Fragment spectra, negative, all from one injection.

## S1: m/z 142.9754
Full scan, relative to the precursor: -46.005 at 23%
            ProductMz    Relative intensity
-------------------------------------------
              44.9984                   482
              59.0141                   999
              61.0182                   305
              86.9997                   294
Probably not a sample metabolite as such: salt cluster ion, C3H4O4K-. This scan alone may not settle the call. Retention 8.8 min. Energy setting: 77.

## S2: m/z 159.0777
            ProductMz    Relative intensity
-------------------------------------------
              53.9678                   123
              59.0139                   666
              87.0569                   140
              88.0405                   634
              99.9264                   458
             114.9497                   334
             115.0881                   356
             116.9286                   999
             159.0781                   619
Mass differences fit CO2 to 115.0881. Fragment formulas: 115.0881 C5H11N2O-, 88.0405 C3H6NO2-, 87.0569 C3H7N2O-, 59.0139 C2H3O2-. Composition C6H11N2O3-; not identified further. The spectrum may be mixed. Retention 8.8 min. Energy setting: 77.

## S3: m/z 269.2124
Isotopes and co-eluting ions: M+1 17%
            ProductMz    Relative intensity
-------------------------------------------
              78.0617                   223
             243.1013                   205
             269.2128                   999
Best ion formula, uncertain: C16H29O3-. This scan alone may not settle the call. Retention 8.8 min. Energy setting: 77.

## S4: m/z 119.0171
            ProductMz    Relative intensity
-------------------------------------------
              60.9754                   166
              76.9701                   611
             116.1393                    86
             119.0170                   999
Mass differences fit C3H6 to 76.9701. Best ion formula, uncertain: C4H7O2S-. This scan alone may not settle the call. The spectrum may be mixed. Retention 8.8 min. Energy setting: 77.
Ranked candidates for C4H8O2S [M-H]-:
  Allyl methyl sulfone, C=CCS(C)(=O)=O, p=0.10
  not listed, p=0.90

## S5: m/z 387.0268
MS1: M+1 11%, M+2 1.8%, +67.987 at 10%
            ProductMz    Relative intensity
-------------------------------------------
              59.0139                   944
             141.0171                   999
Probably not a sample metabolite as such: salt cluster ion, C10H15O10Na4-. Retention 8.8 min. Energy setting: 77.

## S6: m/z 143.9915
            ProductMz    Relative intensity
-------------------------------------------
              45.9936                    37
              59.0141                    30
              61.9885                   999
Probably not a sample metabolite as such: salt cluster ion, C2H3NO5Na-. Retention 8.8 min. Energy setting: 77.

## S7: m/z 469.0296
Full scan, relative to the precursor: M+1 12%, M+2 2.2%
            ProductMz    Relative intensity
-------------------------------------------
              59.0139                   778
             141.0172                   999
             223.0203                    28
Probably not a sample metabolite as such: salt cluster ion, C12H18O12Na5-. Retention 8.8 min. Energy setting: 77.

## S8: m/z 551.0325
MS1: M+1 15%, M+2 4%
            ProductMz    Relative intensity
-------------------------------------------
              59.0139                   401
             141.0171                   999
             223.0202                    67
Probably not a sample metabolite as such: salt cluster ion, C14H21O14Na6-. Retention 8.8 min. Energy setting: 77.

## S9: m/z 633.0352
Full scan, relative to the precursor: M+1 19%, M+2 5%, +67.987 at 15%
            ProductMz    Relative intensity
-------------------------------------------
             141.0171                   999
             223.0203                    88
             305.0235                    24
Probably not a sample metabolite as such: salt cluster ion, C16H24O16Na7-. Retention 8.8 min. Energy setting: 77.

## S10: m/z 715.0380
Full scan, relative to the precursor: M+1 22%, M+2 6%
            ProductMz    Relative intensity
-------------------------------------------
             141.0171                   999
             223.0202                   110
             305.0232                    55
Probably not a sample metabolite as such: salt cluster ion, C18H27O18Na8-. Retention 8.8 min. Energy setting: 77.

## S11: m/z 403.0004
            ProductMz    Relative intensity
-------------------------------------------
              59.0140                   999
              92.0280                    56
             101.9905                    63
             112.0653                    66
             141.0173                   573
Probably not a sample metabolite as such: salt cluster ion, C10H15O10Na3K-. This scan alone may not settle the call. Retention 8.8 min. Energy setting: 77.

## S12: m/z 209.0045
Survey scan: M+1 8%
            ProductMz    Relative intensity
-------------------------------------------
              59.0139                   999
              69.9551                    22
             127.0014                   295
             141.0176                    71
Probably not a sample metabolite as such: salt cluster ion, C5H7O6Na2-. Retention 8.8 min. Energy setting: 77.

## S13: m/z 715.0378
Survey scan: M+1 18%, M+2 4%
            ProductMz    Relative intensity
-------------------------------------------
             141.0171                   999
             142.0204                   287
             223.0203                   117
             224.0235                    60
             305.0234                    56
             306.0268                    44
Probably not a sample metabolite as such: salt cluster ion, C18H27O18Na8-. Retention 8.8 min. Energy setting: 77.

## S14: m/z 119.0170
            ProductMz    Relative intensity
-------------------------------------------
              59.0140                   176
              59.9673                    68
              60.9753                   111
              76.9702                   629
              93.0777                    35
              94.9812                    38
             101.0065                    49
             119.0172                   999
Mass differences fit C3H6 to 76.9702. Main product ions: 101.0065 C4H5OS-, 76.9702 CHO2S-, 60.9753 CHOS-, 59.0140 C2H3O2-. Best ion formula, uncertain: C4H7O2S-. The spectrum may be mixed. Retention 8.8 min. Energy setting: 77.

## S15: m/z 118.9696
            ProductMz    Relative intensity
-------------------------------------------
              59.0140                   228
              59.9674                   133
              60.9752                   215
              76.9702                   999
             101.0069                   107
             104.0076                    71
Likely inorganic or metal-containing ion. Retention 8.8 min. Energy setting: 77.

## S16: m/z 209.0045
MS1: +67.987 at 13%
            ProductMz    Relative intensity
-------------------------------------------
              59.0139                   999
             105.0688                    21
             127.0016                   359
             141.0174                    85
Probably not a sample metabolite as such: salt cluster ion, C5H7O6Na2-. Retention 8.9 min. Energy setting: 77.

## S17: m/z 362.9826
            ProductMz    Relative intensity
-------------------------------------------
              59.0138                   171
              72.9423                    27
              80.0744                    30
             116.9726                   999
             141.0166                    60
Probably not a sample metabolite as such: salt cluster ion, C8H12O8ClNa4-. Retention 8.9 min. Energy setting: 77.

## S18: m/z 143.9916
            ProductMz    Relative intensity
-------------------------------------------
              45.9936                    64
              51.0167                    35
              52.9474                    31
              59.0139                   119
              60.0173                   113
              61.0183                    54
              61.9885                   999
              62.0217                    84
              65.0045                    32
Probably not a sample metabolite as such: salt cluster ion, C2H3NO5Na-. Retention 8.9 min. Energy setting: 77.

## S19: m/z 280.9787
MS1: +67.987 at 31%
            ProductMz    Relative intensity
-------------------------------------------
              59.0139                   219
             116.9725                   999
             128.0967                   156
Probably not a sample metabolite as such: salt cluster ion, C6H9O6ClNa3-. This scan alone may not settle the call. Retention 8.9 min. Energy setting: 77.

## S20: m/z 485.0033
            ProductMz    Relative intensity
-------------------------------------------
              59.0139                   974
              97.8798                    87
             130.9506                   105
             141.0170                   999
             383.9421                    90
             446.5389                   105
Probably not a sample metabolite as such: salt cluster ion, C12H18O12Na4K-. This scan alone may not settle the call. Retention 8.9 min. Energy setting: 77.

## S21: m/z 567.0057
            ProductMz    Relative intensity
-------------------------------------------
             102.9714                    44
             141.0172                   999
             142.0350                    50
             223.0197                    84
Probably not a sample metabolite as such: salt cluster ion, C14H21O14Na5K-. Retention 8.9 min. Energy setting: 77.

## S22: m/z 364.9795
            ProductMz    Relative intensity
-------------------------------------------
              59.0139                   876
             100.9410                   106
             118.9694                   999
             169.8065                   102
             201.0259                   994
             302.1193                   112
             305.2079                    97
Ranked ion formulas (unconfirmed): C6H11N2O12P2- 0.12. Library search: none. The spectrum may be mixed. Retention 8.9 min. Energy setting: 77.

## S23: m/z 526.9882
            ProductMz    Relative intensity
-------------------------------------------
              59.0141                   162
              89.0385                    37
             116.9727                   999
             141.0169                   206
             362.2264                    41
Likely inorganic or metal-containing ion. Retention 8.9 min. Energy setting: 77.

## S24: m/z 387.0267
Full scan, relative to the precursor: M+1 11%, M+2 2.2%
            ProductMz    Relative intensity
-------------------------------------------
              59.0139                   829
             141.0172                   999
Probably not a sample metabolite as such: salt cluster ion, C10H15O10Na4-. Retention 8.9 min. Energy setting: 77.

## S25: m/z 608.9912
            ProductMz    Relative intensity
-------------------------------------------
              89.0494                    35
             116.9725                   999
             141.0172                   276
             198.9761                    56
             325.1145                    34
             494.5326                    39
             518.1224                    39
Likely inorganic or metal-containing ion. Retention 8.9 min. Energy setting: 77.

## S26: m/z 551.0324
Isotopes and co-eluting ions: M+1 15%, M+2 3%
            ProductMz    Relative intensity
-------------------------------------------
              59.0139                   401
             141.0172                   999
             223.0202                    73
Probably not a sample metabolite as such: salt cluster ion, C14H21O14Na6-. Retention 8.9 min. Energy setting: 77.

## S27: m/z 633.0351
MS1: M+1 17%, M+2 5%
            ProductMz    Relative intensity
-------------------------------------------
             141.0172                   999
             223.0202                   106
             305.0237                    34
Probably not a sample metabolite as such: salt cluster ion, C16H24O16Na7-. Retention 8.9 min. Energy setting: 77.

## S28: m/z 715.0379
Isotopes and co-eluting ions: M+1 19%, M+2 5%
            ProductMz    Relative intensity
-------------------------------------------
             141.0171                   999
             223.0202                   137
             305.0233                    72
Probably not a sample metabolite as such: salt cluster ion, C18H27O18Na8-. Retention 8.9 min. Energy setting: 77.

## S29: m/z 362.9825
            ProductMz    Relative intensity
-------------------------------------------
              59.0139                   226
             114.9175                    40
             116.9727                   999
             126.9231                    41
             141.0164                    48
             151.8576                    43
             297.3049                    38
Probably not a sample metabolite as such: salt cluster ion, C8H12O8ClNa4-. Retention 8.9 min. Energy setting: 77.

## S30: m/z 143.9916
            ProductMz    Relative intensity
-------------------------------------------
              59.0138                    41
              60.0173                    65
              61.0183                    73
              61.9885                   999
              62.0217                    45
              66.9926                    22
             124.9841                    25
Probably not a sample metabolite as such: salt cluster ion, C2H3NO5Na-. Retention 8.9 min. Energy setting: 77.

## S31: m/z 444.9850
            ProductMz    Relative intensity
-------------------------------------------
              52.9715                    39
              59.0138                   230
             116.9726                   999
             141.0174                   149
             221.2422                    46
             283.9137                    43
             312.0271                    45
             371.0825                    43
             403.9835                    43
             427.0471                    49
Likely inorganic or metal-containing ion. This scan alone may not settle the call. Retention 9.0 min. Energy setting: 77.

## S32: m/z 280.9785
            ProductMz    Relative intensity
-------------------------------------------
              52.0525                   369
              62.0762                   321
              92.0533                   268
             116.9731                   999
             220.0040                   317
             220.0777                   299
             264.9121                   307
Probably not a sample metabolite as such: salt cluster ion, C6H9O6ClNa3-. This scan alone may not settle the call. Retention 9.0 min. Energy setting: 77.

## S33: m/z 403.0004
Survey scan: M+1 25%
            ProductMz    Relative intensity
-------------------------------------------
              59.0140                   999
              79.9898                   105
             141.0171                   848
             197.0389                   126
Probably not a sample metabolite as such: salt cluster ion, C8H15O12PNa3-. Retention 9.0 min. Energy setting: 77.

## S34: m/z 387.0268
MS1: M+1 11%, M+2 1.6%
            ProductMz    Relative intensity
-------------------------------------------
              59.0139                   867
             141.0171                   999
Probably not a sample metabolite as such: salt cluster ion, C10H15O10Na4-. Retention 9.0 min. Energy setting: 77.

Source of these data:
Source: Escherichia coli
MS platform: Thermo Orbitrap Exploris 240
Material: bacterial cell pellet
Treatment: untreated growth control
Strain: clinical isolate
Time: 2 h
Study: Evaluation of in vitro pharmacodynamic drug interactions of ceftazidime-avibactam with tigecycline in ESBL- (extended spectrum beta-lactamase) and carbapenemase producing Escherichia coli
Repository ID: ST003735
